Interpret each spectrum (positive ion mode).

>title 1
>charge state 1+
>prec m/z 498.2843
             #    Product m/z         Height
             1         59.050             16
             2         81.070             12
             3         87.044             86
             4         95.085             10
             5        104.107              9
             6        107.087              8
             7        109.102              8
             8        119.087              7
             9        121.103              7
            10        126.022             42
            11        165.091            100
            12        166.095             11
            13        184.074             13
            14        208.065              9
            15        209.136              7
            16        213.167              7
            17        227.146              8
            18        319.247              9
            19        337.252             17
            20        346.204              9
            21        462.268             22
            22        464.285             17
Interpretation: C26H44NO6S+; most likely C26H43NO6S as [M+H]+. No structure assigned. Likely class: Prenol lipids. Eluted at 4.9 min.
Peak assignments: 59.050: C3H7O+; 81.070: C6H9+; 87.044: C4H7O2+; 95.085: C7H11+; 104.107: C5H14NO+; 126.022: C2H8NO3S+; 165.091: C10H13O2+; 184.074: C9H12O4+•; 208.065: C7H14NO4S+; 209.136: C13H21S+; 213.167: C13H25S+; 227.146: C13H23OS+; 337.252: C24H33O+ (loss of C2H11NO5S); 346.204: C17H32NO4S+ (loss of C9H12O2); 462.268: C26H40NO4S+ (loss of 2 H2O)
Possible structures for C26H43NO6S [M+H]+ (probability): Cc1c(C)c2c(c(C)c1O)CCC(C)(CCCC(C)CCCC(C)C(=O)NCCS(=O)(=O)O)O2 (in silico) 0.15; something else 0.85

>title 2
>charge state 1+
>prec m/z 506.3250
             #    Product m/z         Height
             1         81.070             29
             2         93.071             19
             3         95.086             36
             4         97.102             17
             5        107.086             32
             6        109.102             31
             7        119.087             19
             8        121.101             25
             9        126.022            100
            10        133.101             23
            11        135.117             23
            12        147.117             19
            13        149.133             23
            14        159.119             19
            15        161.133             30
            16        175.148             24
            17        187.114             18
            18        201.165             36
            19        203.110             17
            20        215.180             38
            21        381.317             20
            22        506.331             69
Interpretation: Candidate ion formulas, none certain: C25H49NO7P+ (score 0.56, explains 88%). Top candidate: [M+H]+ of C25H48NO7P. Assuming C25H49NO7P+: peaks explained: 215.180 C16H23+, 201.165 C15H21+, 175.148 C13H19+, 161.133 C12H17+, 149.133 C11H17+, 147.117 C11H15+, 135.117 C10H15+, 133.101 C10H13+, 121.101 C9H13+, 109.102 C8H13+, 107.086 C8H11+, 97.102 C7H13+, 95.086 C7H11+, 93.071 C7H9+, 81.070 C6H9+. Eluted at 5.0 min.

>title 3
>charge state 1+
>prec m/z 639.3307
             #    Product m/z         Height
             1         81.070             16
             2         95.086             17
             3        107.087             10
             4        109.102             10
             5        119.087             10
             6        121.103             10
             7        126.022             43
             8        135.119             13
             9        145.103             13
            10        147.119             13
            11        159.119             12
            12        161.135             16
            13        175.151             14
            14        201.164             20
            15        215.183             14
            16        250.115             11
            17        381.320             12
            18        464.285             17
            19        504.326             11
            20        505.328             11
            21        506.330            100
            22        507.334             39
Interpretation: C29H55N2O9S2+; most likely C29H51NO9S2 as [M+NH4]+. No structure assigned. Eluted at 4.9 min.
Peak assignments: 81.070: C6H9+; 95.086: C7H11+; 126.022: C2H8NO3S+; 175.151: C10H23S+; 201.164: C15H21+; 215.183: C13H27S+; 250.115: C13H18N2OS+•; 381.320: C24H45OS+; 505.328: C28H45N2O6+ (loss of CH10O3S2); 506.330: C25H48NO9+ (loss of C4H7NS2)

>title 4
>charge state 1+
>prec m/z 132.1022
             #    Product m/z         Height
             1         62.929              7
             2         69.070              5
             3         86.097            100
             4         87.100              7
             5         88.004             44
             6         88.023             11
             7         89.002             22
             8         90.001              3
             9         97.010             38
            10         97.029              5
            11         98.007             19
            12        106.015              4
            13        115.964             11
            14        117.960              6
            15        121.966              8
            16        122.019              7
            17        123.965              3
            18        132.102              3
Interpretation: C6H14NO2+; most likely C6H13NO2 as [M+H]+. No structure assigned. Some main peaks are unassigned, so the spectrum may be mixed. Eluted at 4.9 min.

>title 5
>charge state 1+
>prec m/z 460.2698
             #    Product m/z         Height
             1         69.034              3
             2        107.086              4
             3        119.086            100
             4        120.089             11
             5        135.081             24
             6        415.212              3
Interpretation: By mass alone: 119.086 C9H11+. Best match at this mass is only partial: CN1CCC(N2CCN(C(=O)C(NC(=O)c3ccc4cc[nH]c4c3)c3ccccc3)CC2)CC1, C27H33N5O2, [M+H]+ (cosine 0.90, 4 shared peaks). Eluted at 4.9 min.

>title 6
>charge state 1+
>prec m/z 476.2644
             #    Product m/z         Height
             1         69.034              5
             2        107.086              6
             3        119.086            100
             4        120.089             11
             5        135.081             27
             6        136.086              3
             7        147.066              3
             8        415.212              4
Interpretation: By mass alone: 119.086 C9H11+, 107.086 C8H11+. Eluted at 4.9 min.

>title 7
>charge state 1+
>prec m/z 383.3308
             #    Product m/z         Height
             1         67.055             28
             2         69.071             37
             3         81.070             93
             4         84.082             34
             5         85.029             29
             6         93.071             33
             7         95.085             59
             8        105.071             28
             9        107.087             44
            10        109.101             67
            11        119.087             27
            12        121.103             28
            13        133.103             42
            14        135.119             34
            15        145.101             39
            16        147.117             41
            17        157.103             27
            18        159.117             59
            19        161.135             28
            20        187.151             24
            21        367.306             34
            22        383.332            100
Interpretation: By mass alone: 159.117 C12H15+, 147.117 C11H15+, 145.101 C11H13+, 109.101 C8H13+, 95.085 C7H11+, 93.071 C7H9+, 85.029 C4H5O2+, 84.082 C5H10N+, 81.070 C6H9+, 69.071 C5H9+, 67.055 C5H7+. Eluted at 4.9 min.

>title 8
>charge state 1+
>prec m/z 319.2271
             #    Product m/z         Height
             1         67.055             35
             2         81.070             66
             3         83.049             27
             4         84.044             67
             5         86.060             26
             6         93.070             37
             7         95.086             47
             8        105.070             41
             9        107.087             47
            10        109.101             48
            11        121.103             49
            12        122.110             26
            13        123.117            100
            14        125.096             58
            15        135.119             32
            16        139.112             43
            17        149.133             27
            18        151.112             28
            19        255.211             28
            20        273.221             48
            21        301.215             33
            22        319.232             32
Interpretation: C20H31O3+; most likely C20H30O3 as [M+H]+. No structure assigned. Eluted at 5.0 min.
Peak assignments: 67.055: C5H7+; 81.070: C6H9+; 83.049: C5H7O+; 93.070: C7H9+; 95.086: C7H11+; 105.070: C8H9+; 109.101: C8H13+; 123.117: C9H15+ (loss of C11H16O3); 125.096: C8H13O+ (loss of C12H18O2); 139.112: C9H15O+ (loss of C11H16O2); 149.133: C11H17+ (loss of C9H14O3); 151.112: C10H15O+ (loss of C10H16O2); 255.211: C19H27+ (loss of CH2O2 + H2O); 273.221: C19H29O+ (loss of CH2O2); 301.215: C20H29O2+ (loss of H2O)

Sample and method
Species: Mus musculus
Instrument: Q-Exactive
Study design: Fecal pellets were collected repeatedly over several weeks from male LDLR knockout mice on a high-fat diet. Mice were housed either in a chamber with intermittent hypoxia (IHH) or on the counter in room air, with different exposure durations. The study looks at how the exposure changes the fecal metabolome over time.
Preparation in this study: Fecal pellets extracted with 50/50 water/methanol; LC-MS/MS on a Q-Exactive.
Medium: high-fat diet
Treatment: intermittent hypoxia (IHH)
Dose: 4 weeks
Material: feces
Cage: 9
Setting: In chamber
Genotype: LDLR knockout
Time: collection 2
Latitude and longitude as deposited: 32.84 N, 117.26 W
Extract: 50/50 water/methanol
Title: Mouse Fecal Metabolites
